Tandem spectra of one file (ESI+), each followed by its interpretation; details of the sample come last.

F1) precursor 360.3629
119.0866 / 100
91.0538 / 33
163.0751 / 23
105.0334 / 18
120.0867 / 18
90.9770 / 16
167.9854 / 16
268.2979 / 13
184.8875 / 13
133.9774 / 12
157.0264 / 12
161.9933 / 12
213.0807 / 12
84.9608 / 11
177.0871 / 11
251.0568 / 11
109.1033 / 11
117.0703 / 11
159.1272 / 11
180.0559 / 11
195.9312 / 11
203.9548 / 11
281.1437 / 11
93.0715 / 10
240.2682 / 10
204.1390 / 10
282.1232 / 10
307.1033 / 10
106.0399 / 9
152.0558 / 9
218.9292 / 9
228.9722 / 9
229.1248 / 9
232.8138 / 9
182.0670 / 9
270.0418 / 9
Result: The ion is C25H46N+. Some main peaks are unassigned, so the spectrum may be mixed. tR 8.7 min.

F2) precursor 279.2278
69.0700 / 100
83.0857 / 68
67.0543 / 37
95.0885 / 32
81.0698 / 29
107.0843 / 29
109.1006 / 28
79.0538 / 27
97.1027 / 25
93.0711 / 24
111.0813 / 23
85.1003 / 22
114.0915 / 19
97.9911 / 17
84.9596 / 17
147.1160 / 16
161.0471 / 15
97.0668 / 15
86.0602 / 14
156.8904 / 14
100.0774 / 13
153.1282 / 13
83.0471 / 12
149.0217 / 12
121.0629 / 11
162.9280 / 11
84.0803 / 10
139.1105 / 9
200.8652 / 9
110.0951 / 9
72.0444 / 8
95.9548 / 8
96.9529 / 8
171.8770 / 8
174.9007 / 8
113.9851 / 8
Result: Ranked ion formulas (unconfirmed): C13H31N2O4+ (60% of fragment height). tR 8.8 min.

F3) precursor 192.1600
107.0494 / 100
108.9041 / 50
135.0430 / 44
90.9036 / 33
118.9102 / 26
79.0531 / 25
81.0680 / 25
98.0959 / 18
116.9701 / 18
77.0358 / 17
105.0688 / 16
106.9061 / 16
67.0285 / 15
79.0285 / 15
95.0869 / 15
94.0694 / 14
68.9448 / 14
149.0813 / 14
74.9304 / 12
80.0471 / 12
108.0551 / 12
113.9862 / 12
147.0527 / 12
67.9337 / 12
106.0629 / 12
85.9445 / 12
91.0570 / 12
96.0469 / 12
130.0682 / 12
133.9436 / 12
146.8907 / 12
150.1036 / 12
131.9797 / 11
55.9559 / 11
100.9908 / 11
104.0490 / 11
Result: Tentative composition C9H22NO3+. Some main peaks are unassigned, so the spectrum may be mixed. tR 8.8 min.

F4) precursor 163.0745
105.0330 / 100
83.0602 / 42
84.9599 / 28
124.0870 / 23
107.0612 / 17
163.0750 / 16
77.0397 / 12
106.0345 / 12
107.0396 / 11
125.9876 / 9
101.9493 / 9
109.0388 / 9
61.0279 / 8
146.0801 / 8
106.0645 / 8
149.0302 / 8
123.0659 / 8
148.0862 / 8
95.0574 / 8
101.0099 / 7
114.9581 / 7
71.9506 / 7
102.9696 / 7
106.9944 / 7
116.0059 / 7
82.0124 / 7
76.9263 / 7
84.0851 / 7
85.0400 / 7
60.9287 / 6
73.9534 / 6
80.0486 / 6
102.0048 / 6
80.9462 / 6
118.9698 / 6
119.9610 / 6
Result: Tentative composition C10H11O2+. This spectrum alone may not be enough to confirm it. tR 8.9 min.

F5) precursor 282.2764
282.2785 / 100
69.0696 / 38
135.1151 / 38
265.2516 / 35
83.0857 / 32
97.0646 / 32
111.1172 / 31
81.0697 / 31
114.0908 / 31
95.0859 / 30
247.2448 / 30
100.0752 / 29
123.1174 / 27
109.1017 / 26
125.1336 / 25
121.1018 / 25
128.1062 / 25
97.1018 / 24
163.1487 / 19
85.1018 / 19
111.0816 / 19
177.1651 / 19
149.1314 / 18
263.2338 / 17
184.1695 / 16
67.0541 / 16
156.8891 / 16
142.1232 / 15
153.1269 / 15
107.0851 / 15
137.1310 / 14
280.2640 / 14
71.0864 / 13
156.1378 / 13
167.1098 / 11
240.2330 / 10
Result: No confident match or formula. tR 8.9 min.

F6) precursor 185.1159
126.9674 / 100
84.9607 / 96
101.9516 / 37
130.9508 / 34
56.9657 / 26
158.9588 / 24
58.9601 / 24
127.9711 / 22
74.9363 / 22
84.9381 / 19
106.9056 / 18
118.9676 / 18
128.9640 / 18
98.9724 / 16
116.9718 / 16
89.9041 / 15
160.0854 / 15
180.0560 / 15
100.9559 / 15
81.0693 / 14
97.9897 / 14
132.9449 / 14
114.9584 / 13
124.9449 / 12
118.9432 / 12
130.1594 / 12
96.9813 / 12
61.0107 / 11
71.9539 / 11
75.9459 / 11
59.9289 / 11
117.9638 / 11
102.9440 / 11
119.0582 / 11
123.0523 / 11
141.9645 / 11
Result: No confident match or formula. tR 8.9 min.

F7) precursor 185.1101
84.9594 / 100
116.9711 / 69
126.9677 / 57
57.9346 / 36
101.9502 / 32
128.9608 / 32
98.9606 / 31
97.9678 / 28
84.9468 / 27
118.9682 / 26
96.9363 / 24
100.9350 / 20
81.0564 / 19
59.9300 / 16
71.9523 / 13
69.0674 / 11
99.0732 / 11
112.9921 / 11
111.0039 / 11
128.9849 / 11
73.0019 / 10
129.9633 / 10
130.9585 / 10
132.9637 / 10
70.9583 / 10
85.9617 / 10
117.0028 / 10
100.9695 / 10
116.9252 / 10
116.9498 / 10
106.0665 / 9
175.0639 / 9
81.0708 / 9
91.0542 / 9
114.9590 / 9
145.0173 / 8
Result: Not annotated. tR 8.9 min.

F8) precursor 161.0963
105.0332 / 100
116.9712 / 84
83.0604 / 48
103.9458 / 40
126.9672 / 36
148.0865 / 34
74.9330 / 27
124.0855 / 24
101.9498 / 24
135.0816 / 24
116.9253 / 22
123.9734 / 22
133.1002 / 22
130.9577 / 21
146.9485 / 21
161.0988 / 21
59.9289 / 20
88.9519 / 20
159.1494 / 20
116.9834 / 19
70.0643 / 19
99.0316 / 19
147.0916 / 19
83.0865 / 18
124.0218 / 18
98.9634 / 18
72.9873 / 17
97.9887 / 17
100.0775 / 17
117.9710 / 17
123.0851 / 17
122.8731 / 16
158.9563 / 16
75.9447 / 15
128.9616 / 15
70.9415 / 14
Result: Precursor loses CO to 133.1002, C4H8 to 105.0332. tR 8.9 min.

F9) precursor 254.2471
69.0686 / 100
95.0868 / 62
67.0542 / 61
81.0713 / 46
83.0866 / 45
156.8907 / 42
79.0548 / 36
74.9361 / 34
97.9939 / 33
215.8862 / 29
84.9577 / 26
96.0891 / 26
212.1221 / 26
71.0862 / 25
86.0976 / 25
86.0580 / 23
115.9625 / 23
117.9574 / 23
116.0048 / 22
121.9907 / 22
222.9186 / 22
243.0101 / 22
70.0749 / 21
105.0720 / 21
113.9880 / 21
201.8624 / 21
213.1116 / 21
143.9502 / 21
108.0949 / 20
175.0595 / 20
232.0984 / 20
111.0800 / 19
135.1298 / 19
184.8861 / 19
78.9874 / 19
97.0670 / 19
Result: No confident match or formula. tR 9.0 min.

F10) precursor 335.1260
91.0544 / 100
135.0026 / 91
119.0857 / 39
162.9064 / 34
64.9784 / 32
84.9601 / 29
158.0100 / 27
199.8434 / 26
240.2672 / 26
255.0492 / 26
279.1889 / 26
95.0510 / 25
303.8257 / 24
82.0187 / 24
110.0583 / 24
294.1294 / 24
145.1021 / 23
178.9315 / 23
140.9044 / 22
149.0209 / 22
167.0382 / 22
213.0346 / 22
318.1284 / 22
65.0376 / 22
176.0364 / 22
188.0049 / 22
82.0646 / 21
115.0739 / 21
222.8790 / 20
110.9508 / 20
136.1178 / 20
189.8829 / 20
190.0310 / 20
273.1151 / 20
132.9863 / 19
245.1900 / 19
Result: Tentative composition C19H20NaO4+. Some main peaks are unassigned, so the spectrum may be mixed. tR 9.0 min.

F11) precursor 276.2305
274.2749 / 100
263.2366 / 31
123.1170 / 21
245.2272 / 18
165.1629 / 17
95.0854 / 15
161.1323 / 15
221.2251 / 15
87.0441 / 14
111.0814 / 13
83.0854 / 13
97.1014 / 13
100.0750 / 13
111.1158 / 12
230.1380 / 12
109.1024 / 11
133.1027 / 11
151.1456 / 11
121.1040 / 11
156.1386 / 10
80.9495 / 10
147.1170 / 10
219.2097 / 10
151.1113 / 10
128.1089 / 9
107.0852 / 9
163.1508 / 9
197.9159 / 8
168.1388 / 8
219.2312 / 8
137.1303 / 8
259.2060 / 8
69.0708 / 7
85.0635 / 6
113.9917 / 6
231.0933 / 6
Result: No annotation. tR 9.0 min.

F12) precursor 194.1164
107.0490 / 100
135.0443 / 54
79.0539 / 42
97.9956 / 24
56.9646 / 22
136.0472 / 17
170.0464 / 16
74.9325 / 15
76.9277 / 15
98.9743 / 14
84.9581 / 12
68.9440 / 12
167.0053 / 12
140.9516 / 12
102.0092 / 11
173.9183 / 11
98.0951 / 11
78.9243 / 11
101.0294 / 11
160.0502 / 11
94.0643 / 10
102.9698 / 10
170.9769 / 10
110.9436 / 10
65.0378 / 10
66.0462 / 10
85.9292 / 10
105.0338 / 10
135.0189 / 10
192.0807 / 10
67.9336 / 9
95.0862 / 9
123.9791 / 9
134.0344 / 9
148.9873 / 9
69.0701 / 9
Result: Tentative composition C11H16NO2+. This spectrum alone may not be enough to confirm it. Some main peaks are unassigned, so the spectrum may be mixed. tR 9.1 min.

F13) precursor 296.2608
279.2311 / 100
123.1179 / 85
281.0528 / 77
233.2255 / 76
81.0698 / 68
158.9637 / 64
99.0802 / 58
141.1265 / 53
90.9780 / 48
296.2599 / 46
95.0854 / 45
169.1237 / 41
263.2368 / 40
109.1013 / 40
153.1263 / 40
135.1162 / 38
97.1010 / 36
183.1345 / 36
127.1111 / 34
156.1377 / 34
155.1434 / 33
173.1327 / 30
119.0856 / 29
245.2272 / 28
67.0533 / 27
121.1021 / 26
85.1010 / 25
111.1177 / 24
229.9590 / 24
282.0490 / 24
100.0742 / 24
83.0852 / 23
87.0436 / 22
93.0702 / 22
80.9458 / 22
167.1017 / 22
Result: No confident match or formula. tR 9.1 min.

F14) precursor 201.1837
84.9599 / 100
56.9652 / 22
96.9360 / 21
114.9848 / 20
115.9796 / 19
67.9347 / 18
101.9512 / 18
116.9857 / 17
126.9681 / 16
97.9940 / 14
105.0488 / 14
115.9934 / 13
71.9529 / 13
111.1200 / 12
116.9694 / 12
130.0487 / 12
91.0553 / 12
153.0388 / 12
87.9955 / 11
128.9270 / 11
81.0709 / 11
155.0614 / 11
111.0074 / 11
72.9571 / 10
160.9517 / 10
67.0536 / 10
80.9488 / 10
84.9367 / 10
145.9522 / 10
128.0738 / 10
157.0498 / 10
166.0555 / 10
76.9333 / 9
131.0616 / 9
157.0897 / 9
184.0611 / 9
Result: Unknown. tR 9.3 min.

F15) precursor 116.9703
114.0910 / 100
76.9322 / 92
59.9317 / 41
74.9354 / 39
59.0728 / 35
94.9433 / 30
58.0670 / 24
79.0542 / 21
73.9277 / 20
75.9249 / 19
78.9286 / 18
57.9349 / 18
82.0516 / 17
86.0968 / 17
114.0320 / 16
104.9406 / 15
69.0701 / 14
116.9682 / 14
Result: Unknown. tR 9.5 min.

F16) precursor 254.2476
69.0699 / 100 C5H9+
83.0855 / 56 C6H11+
81.0700 / 33 C6H9+
93.0692 / 27 C7H9+
95.0861 / 24 C7H11+
97.1016 / 24 C7H13+
79.0542 / 21 C6H7+
97.0649 / 21 C6H9O+
67.0546 / 20 C5H7+
71.0851 / 20 C5H11+
121.1015 / 16 C9H13+
100.0767 / 14 C5H10NO+
86.0604 / 14 C4H8NO+
107.0864 / 12 C8H11+
114.0921 / 11 C6H12NO+
72.0802 / 10 C4H10N+
111.0817 / 10
125.0965 / 9 C8H13O+
85.1007 / 7 C6H13+
135.1172 / 7 C10H15+
83.0489 / 7 C5H7O+
86.0959 / 7 C5H12N+
109.1005 / 7 C8H13+
84.0808 / 6 C5H10N+
91.0537 / 6 C7H7+
115.9643 / 5
100.1120 / 5 C6H14N+
212.2365 / 5 C14H30N+ (C2H2O lost)
111.1165 / 5 C8H15+
96.0812 / 4 C6H10N+
84.0876 / 4
88.0764 / 4 C4H10NO+
Result: The ion is C16H32NO+. tR 9.5 min.

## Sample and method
Study design: Pseudomonas psychrophila JB418 was grown on 10% cheese curd agar and extracted with acetonitrile for LC-MS/MS. Individual biological replicates, a pooled replicate, medium controls and solvent blanks were analysed.
Sample metadata: run type: blank
Title: 20200311 Pseudomonas psychrophila sp JB418 MS2
